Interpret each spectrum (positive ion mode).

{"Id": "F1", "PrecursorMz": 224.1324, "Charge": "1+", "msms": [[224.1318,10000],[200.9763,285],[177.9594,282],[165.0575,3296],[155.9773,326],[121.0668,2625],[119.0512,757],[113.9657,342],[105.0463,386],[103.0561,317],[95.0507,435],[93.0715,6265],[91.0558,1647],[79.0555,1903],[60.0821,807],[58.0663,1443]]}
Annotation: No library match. No confident formula. Neutral losses: C3H9N to 165.0575. Low-mass fragments fit 60.0821 C3H10N+, 58.0663 C3H8N+. RT 3.6 min.

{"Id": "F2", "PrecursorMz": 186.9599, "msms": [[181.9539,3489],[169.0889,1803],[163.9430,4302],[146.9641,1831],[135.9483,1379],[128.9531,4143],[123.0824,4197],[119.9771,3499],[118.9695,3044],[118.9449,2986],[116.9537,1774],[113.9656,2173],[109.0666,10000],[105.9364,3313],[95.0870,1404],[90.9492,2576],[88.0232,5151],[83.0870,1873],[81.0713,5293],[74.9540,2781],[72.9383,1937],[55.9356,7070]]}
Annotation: Reads as inorganic or metal-containing ion. Confidence 0.80. RT 3.6 min.

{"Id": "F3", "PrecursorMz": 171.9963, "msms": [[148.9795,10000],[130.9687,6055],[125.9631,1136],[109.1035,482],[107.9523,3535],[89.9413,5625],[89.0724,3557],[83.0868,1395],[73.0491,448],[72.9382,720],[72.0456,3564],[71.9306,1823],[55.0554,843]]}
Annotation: Reads as inorganic or metal-containing ion. Confidence 0.80. RT 3.6 min.

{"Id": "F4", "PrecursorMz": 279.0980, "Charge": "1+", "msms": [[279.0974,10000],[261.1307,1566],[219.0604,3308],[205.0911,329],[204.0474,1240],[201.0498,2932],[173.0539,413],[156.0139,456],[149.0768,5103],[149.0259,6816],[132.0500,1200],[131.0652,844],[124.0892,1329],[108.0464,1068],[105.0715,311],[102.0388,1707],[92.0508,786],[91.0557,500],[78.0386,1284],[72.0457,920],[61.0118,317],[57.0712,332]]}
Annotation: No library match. No confident formula. Neutral losses: C6H6 to 201.0498. Low-mass fragments fit 92.0508 C6H6N+, 72.0457 C3H6NO+. RT 3.6 min.

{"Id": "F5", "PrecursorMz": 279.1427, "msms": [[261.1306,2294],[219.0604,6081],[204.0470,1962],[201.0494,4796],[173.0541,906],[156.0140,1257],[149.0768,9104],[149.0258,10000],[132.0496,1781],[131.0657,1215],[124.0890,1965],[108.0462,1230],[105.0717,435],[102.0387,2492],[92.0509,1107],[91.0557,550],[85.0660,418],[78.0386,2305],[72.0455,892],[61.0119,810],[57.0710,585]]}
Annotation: Best ion formula, uncertain: C12H23O7+. A better scan would help confirm this. Some main peaks are unassigned, so the spectrum may be mixed. RT 3.6 min.

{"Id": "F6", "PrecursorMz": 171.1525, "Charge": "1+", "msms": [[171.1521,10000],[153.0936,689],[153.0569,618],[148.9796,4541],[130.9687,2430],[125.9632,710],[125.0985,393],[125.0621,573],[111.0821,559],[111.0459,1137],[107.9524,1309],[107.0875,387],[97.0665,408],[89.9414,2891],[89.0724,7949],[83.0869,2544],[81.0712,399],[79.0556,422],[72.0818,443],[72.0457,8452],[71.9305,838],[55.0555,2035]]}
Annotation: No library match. No confident formula. Low-mass fragments fit 89.0724 C3H9N2O+, 83.0869 C6H11+. RT 3.6 min.

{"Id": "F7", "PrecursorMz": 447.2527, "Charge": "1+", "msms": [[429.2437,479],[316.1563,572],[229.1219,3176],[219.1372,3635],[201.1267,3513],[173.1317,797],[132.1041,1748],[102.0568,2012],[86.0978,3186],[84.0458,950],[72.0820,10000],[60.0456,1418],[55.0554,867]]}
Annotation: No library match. Ranked ion formulas (unconfirmed): C21H39N2O6S+ (score 0.13, explains 81%). Low-mass fragments fit 86.0978 C5H12N+, 84.0458 C4H6NO+, 72.0820 C4H10N+, 60.0456 C2H6NO+, 55.0554 C4H7+. Commonly read as 86.0978 (leucine or isoleucine immonium), though other structures fit. RT 3.6 min.

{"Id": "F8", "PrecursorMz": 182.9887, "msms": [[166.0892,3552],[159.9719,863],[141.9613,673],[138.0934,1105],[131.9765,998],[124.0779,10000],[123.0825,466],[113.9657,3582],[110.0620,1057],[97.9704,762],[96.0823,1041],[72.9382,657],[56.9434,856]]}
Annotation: Reads as inorganic or metal-containing ion. A better scan would help confirm this. Confidence 0.78. RT 3.6 min.

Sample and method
Organism or sample type: Mus musculus
Acquired on: Q Exactive
Study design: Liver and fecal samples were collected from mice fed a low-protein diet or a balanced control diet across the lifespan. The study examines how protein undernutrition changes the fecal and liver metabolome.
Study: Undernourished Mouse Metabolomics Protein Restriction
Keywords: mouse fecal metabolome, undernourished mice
